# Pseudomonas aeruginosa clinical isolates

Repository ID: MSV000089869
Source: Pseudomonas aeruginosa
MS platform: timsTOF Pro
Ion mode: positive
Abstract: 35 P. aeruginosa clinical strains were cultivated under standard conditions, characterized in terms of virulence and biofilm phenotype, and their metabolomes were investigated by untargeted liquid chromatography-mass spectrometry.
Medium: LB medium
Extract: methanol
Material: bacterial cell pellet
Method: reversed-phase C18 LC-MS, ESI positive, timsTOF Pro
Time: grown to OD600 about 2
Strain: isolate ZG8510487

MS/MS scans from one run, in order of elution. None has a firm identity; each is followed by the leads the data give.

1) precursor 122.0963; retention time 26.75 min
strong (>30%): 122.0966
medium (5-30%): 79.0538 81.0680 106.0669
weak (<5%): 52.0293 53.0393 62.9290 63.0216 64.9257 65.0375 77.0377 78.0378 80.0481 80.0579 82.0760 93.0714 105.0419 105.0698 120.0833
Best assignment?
The ion is C8H12N+.

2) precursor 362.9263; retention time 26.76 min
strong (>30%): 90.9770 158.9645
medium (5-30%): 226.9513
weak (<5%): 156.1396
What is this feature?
Likely inorganic or metal-containing ion.

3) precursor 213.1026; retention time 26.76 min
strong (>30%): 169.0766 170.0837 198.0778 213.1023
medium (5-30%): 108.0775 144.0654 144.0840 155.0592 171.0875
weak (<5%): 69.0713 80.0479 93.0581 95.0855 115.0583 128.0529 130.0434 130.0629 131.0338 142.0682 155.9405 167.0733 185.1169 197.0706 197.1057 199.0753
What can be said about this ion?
Ion C13H13N2O+, likely [M+H]+ of C13H12N2O; structure open. This scan alone may not settle the call.
Fragment ions: 169.0766 = C11H9N2+; 170.0837 = C11H10N2+•; 213.1023 = precursor
Structure candidates for C13H12N2O [M+H]+, most likely first: Harmine, COc1ccc2c(c1)[nH]c1c(C)nccc12 39%; 6-Methoxyharman, COc1ccc2[nH]c3c(C)nccc3c2c1 9%; something else 52%

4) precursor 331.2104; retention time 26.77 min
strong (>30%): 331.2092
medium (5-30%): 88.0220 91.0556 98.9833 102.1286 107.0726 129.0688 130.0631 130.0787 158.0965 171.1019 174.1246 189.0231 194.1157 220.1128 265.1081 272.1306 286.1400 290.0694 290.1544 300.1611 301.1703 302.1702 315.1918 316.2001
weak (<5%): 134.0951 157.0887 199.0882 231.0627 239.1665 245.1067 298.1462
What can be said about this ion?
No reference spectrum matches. No formula scored well. By mass alone: 171.1019 C9H15O3+.

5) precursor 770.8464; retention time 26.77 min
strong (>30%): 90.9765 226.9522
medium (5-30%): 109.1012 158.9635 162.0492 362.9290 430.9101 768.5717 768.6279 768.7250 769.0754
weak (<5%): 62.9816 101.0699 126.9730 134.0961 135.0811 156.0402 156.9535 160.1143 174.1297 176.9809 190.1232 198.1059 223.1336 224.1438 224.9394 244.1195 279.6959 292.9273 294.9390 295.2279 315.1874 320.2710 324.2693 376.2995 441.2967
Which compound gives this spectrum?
Likely salt cluster ion: C8H15O23P2Na10+.

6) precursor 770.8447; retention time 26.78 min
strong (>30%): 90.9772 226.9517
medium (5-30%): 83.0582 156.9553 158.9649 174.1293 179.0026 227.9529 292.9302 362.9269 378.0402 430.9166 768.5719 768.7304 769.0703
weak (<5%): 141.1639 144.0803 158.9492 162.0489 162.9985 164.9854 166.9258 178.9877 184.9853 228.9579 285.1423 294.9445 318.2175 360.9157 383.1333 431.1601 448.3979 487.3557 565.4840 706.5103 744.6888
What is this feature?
Likely salt cluster ion: C8H15O23P2Na10+.

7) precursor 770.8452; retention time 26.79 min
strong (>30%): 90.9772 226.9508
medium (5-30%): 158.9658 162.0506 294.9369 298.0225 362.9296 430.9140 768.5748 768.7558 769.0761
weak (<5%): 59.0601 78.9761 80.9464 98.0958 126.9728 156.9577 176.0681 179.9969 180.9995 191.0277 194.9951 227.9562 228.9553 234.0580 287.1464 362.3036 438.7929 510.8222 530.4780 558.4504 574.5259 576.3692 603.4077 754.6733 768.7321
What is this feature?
Likely salt cluster ion: C8H15O23P2Na10+.

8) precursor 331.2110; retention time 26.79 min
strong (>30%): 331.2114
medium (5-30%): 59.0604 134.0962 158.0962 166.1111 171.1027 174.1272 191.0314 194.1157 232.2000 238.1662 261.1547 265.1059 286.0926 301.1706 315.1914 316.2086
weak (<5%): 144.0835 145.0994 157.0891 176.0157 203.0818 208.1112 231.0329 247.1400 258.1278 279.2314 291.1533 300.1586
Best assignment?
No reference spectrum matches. No formula scored well. By mass alone: 174.1272 C12H16N+, 158.0962 C11H12N+, 134.0962 C9H12N+, 59.0604 C2H7N2+.

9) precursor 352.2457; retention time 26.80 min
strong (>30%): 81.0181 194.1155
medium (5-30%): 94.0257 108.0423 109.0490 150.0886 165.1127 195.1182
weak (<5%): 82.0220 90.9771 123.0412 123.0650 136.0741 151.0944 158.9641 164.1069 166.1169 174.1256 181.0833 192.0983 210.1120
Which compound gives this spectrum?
Ion C18H35NNaO4+, likely [M+Na]+ of C18H35NO4; structure open.
Fragment ions: 81.0181 = CH5O4+; 94.0257 = C3H5NNaO+; 108.0423 = C4H7NNaO+; 109.0490 = C3H9O4+; 123.0650 = C4H11O4+; 136.0741 = C6H11NNaO+; 150.0886 = C7H13NNaO+; 165.1127 = C7H17O4+; 194.1155 = C9H17NNaO2+
Structure candidates for C18H35NO4 [M+Na]+, most likely first: CCCCCCCCC1OOC(CCCCCCCC(N)=O)O1 (in silico) 19%; something else 81%

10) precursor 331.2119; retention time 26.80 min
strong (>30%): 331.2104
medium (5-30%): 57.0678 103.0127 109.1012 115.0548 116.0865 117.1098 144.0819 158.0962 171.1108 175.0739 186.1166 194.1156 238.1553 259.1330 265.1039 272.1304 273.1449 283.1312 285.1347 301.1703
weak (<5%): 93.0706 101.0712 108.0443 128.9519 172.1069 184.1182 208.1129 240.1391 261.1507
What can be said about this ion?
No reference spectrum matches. No formula scored well. By mass alone: 158.0962 C11H12N+, 115.0548 C9H7+, 109.1012 C8H13+, 108.0443 C6H6NO+, 101.0712 C4H9N2O+, 93.0706 C7H9+.

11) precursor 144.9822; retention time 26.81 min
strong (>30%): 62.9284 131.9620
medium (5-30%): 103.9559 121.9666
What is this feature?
Likely inorganic or metal-containing ion.

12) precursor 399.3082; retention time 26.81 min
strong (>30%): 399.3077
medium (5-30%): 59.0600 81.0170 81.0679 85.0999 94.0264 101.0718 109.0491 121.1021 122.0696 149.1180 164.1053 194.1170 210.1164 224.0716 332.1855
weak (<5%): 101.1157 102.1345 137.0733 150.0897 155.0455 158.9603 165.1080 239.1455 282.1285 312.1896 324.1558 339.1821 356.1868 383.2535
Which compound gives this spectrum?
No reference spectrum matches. No formula scored well. By mass alone: 155.0455 C6H7N2O3+, 149.1180 C7H17O3+, 109.0491 C3H9O4+, 59.0600 C2H7N2+.

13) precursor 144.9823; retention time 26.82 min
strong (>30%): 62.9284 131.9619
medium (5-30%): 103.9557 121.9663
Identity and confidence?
Likely inorganic or metal-containing ion.

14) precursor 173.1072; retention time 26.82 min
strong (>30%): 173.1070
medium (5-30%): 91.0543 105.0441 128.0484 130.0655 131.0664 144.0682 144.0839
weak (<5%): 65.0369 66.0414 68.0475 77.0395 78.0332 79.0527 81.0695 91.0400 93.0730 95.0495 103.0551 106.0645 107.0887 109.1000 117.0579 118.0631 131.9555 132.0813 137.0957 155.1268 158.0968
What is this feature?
The ion is C11H13N2+.

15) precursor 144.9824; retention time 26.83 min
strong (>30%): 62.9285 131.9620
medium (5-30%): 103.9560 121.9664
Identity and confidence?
Likely inorganic or metal-containing ion.

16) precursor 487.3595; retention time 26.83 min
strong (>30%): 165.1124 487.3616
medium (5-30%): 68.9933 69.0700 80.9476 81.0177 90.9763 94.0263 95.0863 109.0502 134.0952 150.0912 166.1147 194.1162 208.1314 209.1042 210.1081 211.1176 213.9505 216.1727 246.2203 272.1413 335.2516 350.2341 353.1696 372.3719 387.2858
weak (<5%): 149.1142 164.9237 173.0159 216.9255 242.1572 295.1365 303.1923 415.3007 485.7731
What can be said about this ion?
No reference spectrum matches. No formula scored well. By mass alone: 165.1124 C7H17O4+, 150.0912 C9H12NO+, 95.0863 C7H11+, 69.0700 C5H9+.
